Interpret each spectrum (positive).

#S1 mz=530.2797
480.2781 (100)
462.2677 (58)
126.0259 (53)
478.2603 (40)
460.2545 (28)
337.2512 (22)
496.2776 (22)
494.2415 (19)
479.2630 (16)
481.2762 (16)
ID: Unknown. RT = 250 s

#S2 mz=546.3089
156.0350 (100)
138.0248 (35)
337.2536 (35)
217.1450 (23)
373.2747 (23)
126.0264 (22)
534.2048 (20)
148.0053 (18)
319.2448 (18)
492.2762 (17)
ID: Best ion formula, uncertain: C27H48NO8S+. RT = 258 s

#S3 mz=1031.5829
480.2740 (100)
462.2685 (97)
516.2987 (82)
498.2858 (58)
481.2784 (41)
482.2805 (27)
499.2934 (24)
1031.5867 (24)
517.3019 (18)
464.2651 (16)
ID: Ion formula C52H91N2O14S2+; adduct and structure open. A better scan would help confirm this. Confidence 0.90. RT = 275 s

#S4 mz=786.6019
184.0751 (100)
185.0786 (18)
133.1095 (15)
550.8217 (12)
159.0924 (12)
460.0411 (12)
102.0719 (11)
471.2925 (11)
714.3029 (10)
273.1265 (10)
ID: Best ion formula, uncertain: C44H85NO8P+. Confidence 0.78. RT = 379 s.
Peaks: 184.0751: C12H10NO+

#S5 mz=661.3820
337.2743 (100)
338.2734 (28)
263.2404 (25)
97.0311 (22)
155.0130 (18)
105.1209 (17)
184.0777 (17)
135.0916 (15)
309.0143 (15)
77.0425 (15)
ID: Precursor loses C12H20O10 to 337.2743. Fragments with one fitting formula: 135.0916 C8H11N2+. RT = 383 s

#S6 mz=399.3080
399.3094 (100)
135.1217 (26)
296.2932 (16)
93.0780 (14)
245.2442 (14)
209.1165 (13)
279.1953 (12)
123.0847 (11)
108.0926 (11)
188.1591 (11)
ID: No annotation. RT = 496 s

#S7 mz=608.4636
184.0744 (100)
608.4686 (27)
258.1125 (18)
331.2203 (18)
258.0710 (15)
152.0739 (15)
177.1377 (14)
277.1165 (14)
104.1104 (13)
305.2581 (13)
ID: Best ion formula, uncertain: C32H67NO7P+. RT = 498 s

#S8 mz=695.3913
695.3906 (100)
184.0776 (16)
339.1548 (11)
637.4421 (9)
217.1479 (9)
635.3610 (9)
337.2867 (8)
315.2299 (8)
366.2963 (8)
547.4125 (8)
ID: Best ion formula, uncertain: C39H60KO8+. This ion alone may not settle the call. RT = 517 s

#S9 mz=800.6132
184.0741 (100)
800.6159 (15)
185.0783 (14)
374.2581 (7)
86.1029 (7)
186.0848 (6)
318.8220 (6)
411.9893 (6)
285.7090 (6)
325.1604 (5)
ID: Best ion formula, uncertain: C45H87NO8P+. Confidence 0.81. RT = 538 s.
Peaks: 800.6159: C45H87NO8P+ (precursor); 184.0741: C5H15NO4P+

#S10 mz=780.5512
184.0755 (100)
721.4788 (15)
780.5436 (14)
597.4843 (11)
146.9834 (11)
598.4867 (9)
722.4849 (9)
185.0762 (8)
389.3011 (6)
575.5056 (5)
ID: Best ion formula, uncertain: C42H80NNaO8P+. Likely class: Glycerophospholipids. Confidence 0.62. RT = 540 s.
Peaks: 780.5436: C42H80NNaO8P+ (precursor); 721.4788: C39H71NaO8P+ (C3H9N lost); 389.3011: C23H42NaO3+; 184.0755: C12H10NO+; 146.9834: C4H4O4P+

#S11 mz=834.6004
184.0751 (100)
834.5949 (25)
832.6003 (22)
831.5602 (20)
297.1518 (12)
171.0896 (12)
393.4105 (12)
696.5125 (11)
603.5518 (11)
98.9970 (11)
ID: C48H85NO8P+; most likely C48H84NO8P as [M+H]+. No structure assigned. Confidence 0.75. RT = 643 s.
Peaks: 834.5949: C48H85NO8P+ (precursor); 603.5518: C43H71O+; 393.4105: C27H53O+; 297.1518: C22H19N+•; 184.0751: C12H10NO+

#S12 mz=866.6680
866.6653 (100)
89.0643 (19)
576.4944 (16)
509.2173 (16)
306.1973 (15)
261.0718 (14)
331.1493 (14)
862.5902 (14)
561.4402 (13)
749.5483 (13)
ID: Ion formula C48H93NNaO10+; adduct and structure open. This ion alone may not settle the call. RT = 665 s

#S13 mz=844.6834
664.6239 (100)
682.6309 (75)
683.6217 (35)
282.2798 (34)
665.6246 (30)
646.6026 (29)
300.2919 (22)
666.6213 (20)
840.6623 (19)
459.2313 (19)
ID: C48H94NO10+; most likely C48H93NO10 as [M+H]+. No structure assigned. RT = 668 s

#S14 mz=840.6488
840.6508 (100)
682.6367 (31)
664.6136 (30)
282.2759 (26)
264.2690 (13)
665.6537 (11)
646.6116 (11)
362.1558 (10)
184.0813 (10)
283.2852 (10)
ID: Probably HexCer 40:0;O4, C46H91NO10, as [M+Na]+. This ion alone may not settle the call. Confidence 0.75. RT = 672 s.
Peaks: 840.6508: C46H91NNaO10+ (precursor); 682.6367: C42H84NO5+; 665.6537: C45H86NaO+; 264.2690: C18H34N+; 184.0813: C5H14NO6+

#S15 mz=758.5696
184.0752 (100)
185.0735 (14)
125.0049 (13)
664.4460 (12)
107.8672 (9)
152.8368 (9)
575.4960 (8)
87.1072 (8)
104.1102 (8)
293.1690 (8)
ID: C42H81NO8P+; most likely C42H80NO8P as [M+H]+. No structure assigned. Confidence 0.80. RT = 674 s.
Peaks: 184.0752: C12H10NO+

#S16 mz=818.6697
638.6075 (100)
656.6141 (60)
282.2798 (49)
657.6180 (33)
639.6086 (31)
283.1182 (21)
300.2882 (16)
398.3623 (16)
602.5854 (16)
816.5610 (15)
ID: C46H92NO10+; most likely C46H91NO10 as [M+H]+. No structure assigned. Confidence 0.98. RT = 675 s.
Peaks: 657.6180: C44H81O3+; 656.6141: C44H80O3+•; 638.6075: C40H80NO4+; 398.3623: C24H48NO3+; 300.2882: C18H38NO2+; 283.1182: C14H19O6+; 282.2798: C18H36NO+

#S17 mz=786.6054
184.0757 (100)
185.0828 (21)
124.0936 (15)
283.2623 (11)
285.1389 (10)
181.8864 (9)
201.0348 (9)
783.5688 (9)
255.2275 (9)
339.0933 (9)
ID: Best ion formula, uncertain: C44H85NO8P+. A better scan would help confirm this. Confidence 0.73. RT = 691 s.
Peaks: 283.2623: C18H35O2+; 185.0828: C12H11NO+•; 184.0757: C12H10NO+

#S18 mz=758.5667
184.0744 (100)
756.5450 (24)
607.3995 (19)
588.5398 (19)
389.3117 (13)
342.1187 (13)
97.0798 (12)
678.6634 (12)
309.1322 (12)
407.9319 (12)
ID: C42H81NO8P+; most likely C42H80NO8P as [M+H]+. No structure assigned. RT = 700 s

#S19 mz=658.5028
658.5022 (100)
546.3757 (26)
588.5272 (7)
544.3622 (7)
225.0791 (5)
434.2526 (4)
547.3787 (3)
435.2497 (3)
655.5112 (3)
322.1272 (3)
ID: Ranked ion formulas (unconfirmed): C40H68NO6+ 0.32. RT = 707 s

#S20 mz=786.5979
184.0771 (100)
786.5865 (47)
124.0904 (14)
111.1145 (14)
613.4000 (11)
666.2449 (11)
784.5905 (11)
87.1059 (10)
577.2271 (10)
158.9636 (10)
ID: Best ion formula, uncertain: C44H85NO8P+. RT = 768 s

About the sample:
Organism or sample type: Mus musculus
Mass spectrometer: maXis
Sample metadata: genotype: germ free; extract: ethanol-water (9:1); health: healthy; sex: female; method: extraction ethanol-water (9:1); C18 positive ESI
Title: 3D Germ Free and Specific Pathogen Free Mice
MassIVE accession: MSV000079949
